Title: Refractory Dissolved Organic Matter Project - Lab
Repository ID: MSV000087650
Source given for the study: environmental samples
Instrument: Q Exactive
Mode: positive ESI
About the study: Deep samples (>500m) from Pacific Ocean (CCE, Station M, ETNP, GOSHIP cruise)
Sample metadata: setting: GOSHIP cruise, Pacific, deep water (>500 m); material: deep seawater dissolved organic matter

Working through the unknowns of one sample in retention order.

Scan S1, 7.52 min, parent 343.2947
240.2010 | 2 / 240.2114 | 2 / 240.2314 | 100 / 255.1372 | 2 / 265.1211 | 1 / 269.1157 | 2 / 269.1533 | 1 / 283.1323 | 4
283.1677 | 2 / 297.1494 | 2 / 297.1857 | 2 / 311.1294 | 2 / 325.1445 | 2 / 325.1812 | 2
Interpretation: The ion is C19H39N2O3+. Class: Carboxylic acids and derivatives. A better scan would help confirm this.
Fragment ions: 240.2314 C15H30NO+

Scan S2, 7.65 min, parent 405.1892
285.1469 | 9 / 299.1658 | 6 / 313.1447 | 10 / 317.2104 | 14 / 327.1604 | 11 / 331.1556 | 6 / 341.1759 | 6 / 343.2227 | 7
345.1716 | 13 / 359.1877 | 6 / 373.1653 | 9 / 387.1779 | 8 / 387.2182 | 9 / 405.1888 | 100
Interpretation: The ion is C22H29O7+. A better scan would help confirm this.

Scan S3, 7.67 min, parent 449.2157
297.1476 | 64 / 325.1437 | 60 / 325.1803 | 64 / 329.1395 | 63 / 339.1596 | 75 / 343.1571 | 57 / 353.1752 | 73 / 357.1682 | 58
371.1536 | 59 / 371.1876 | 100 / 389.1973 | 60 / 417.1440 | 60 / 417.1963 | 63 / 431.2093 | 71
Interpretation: The ion is C24H33O8+. A better scan would help confirm this.

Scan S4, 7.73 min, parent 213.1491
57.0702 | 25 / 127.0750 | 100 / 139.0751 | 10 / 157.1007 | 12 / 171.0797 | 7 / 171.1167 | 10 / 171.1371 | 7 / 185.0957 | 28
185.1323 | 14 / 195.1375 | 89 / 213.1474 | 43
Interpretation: Neutral losses: H2O to 195.1375. By mass alone: 171.1371 C10H19O2+, 157.1007 C12H13+, 139.0751 C8H11O2+, 127.0750 C7H11O2+. No confident formula. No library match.

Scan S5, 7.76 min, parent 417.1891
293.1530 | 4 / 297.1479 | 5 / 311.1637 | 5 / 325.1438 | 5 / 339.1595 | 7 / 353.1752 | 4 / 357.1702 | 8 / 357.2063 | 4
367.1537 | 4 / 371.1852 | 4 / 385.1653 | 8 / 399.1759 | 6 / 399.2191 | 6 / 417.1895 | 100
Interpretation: Ion formula probably C23H29O7+. A better scan would help confirm this.

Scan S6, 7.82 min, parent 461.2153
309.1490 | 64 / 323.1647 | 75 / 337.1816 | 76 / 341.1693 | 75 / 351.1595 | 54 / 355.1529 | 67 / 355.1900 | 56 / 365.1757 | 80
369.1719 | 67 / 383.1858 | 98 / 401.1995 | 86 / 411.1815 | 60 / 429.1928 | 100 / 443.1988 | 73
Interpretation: Ion formula probably C25H33O8+. A better scan would help confirm this.

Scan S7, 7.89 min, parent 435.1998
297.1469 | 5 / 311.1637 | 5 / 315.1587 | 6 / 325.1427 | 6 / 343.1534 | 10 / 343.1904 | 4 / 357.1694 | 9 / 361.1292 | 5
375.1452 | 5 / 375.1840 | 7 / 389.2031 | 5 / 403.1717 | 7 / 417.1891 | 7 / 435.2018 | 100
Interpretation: C23H31O8+; most likely C23H30O8 as [M+H]+. No structure assigned.

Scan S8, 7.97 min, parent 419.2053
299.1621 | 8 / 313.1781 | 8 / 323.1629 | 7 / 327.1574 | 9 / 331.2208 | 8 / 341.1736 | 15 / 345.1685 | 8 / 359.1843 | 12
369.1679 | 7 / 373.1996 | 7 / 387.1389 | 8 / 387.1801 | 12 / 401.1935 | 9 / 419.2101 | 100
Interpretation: Neutral losses: H2O to 401.1935, CH2O2 to 373.1996, C2H4O2 to 359.1843. No confident formula. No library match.

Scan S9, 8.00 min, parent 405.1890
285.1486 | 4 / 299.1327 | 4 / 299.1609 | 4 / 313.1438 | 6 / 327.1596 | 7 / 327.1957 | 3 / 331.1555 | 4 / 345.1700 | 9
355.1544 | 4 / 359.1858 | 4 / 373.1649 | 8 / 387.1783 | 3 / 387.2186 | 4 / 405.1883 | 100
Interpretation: Ion formula probably C22H29O7+. The call may need more than this one scan.

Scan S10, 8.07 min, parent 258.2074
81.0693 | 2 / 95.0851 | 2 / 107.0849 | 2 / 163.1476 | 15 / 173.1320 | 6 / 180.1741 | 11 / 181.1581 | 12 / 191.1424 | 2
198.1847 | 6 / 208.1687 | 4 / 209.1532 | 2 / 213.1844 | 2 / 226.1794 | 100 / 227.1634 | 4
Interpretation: No confident formula. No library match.

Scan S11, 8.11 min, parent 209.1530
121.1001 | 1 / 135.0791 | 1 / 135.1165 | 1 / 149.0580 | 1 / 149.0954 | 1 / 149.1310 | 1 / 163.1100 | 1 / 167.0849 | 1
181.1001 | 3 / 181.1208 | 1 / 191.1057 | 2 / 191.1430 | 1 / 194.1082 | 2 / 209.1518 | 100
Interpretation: C13H21O2+; most likely C13H20O2 as [M+H]+. No structure assigned.

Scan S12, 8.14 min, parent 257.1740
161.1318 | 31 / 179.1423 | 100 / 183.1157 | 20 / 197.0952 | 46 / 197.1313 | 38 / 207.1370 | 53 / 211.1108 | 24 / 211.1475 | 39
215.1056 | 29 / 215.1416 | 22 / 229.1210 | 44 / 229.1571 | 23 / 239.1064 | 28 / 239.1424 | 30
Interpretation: A weak lead: FA 13:2;O2 methyl ester, C14H24O4, [M+H]+.

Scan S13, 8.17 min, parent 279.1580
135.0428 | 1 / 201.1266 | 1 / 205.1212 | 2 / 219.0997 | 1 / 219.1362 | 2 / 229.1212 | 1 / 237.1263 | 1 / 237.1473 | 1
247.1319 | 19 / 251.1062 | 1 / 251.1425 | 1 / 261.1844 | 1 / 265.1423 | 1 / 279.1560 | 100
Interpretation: Neutral losses: CH4O to 247.1319. Candidate ion formulas, none certain: C16H23O4+ (score 0.62, explains 50%). If right, neutral C16H22O4, [M+H]+. If C16H23O4+: peaks explained: 265.1423 C15H21O4+, 247.1319 C15H19O3+, 237.1473 C14H21O3+, 229.1212 C15H17O2+, 219.1362 C14H19O2+, 219.0997 C13H15O3+, 205.1212 C13H17O2+, 201.1266 C14H17O+. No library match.

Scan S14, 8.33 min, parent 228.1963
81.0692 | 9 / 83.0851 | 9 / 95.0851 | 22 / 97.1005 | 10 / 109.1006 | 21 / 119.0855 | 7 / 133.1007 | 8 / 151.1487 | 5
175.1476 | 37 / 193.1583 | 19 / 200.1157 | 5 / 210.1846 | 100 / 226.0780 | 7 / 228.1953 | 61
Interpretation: Neutral losses: H2O to 210.1846, H2O + NH3 to 193.1583. By mass alone: 109.1006 C8H13+, 97.1005 C7H13+, 95.0851 C7H11+, 83.0851 C6H11+, 81.0692 C6H9+. No confident formula. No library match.

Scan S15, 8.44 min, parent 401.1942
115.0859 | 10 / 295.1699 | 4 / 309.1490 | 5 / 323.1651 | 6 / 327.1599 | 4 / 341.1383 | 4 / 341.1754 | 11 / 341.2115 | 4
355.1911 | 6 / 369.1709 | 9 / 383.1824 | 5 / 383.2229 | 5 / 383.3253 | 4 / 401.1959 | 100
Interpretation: Neutral losses: H2O to 383.1824. By mass alone: 115.0859 C5H11N2O+. No confident formula. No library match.
